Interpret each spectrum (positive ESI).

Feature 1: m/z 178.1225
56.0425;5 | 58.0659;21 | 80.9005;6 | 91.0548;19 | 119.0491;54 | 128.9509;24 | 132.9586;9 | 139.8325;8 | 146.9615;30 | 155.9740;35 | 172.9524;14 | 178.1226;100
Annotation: The ion is C11H16NO+. Elutes at 3.6 min.

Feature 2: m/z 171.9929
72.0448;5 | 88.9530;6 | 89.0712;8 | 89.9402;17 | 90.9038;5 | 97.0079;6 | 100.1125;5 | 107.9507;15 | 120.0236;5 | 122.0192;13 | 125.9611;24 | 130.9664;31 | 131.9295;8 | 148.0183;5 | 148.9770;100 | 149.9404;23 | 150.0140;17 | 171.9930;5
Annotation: Reads as inorganic or metal-containing ion. Estimated probability 0.80. Elutes at 3.3 min.

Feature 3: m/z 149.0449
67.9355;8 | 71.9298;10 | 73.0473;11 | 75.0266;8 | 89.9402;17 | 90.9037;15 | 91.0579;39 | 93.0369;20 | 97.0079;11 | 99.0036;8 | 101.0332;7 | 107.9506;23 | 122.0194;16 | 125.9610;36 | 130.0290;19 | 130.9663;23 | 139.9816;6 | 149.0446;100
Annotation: Ion formula probably C6H5N4O+. This ion alone may not settle the call. Elutes at 2.9 min.

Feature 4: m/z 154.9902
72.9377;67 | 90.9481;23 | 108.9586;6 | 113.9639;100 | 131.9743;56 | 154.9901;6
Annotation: Reads as inorganic or metal-containing ion. Estimated probability 0.80. Elutes at 3.3 min.

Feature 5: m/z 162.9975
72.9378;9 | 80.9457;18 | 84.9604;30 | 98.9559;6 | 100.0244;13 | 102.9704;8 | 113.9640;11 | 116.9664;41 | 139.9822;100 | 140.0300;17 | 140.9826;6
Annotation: Reads as inorganic or metal-containing ion. Estimated probability 0.80. Elutes at 2.9 min.

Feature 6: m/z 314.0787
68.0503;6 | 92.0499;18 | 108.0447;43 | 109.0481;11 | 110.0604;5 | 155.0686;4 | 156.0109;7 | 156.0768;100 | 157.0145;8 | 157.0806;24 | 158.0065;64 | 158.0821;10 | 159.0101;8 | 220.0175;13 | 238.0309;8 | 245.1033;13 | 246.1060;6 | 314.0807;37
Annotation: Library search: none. Formula: undetermined. Elutes at 3.6 min.

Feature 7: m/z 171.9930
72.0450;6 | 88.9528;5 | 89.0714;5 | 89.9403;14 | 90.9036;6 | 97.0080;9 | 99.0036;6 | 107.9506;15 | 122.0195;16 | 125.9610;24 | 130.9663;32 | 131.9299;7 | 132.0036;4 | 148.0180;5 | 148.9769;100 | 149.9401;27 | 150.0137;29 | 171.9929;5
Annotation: Reads as inorganic or metal-containing ion. Estimated probability 0.80. Elutes at 3.8 min.

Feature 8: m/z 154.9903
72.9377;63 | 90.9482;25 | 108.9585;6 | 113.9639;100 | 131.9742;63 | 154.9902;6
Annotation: Reads as inorganic or metal-containing ion. Estimated probability 0.80. Elutes at 3.8 min.

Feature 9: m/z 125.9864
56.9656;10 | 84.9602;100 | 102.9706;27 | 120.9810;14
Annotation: Probably not a sample metabolite as such: calcium adduct ion, CaC3H4NO2+. Estimated probability 0.65. Elutes at 3.6 min.

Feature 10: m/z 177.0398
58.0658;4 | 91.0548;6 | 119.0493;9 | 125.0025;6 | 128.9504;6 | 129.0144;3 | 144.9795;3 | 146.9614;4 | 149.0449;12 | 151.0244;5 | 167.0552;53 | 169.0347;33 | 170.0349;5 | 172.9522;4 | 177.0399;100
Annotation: Reads as siloxane background ion. Estimated probability 0.95. Elutes at 2.9 min.

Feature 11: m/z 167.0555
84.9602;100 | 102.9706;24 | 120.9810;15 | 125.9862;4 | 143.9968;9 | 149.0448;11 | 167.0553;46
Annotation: Likely formula C6H6N4O2 ([M+H]+, ion C6H7N4O2+). Some main peaks are unassigned, so the spectrum may be mixed. Elutes at 2.9 min.

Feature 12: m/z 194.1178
58.0659;21 "C3H8N+" | 107.0495;4 "C7H7O+" | 111.9684;4 | 135.0441;60 "C8H7O2+" | 136.0475;3 | 194.1176;100 "precursor"
Annotation: Tentatively (4-carboxyphenyl)methyl-trimethylazanium, C[N+](C)(C)Cc1ccc(C(=O)O)cc1 (C11H16NO2, [M]+). Estimated probability 0.58. Elutes at 3.1 min.
Structure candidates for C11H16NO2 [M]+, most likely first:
(4-carboxyphenyl)methyl-trimethylazanium, C[N+](C)(C)Cc1ccc(C(=O)O)cc1 0.58
(3-carboxyphenyl)methyl-trimethylazanium, C[N+](C)(C)Cc1cccc(C(=O)O)c1 0.06
other 0.36

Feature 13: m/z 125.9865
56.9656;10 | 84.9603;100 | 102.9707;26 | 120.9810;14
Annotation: Probably not a sample metabolite as such: calcium adduct ion, CaC3H4NO2+. Estimated probability 0.65. Elutes at 3.1 min.

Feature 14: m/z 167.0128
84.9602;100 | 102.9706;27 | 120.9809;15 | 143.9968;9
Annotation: Reads as inorganic or metal-containing ion. Estimated probability 0.80. Elutes at 3.3 min.

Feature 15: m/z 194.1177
58.0659;16 "C3H8N+" | 107.0492;2 "C7H7O+" | 111.9687;4 | 129.9787;4 | 135.0440;59 "C8H7O2+" | 136.0474;3 | 194.1174;100 "precursor"
Annotation: Tentatively (4-carboxyphenyl)methyl-trimethylazanium, C[N+](C)(C)Cc1ccc(C(=O)O)cc1 (C11H16NO2, [M]+). Estimated probability 0.58. Elutes at 3.6 min.
Structure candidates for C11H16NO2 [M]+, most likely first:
(4-carboxyphenyl)methyl-trimethylazanium, C[N+](C)(C)Cc1ccc(C(=O)O)cc1 0.58
(3-carboxyphenyl)methyl-trimethylazanium, C[N+](C)(C)Cc1cccc(C(=O)O)c1 0.06
other 0.36

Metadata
MS platform: Q Exactive
Method: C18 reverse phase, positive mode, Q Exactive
Run type: blank
Dataset: ONR Primary - Stool and Plasma
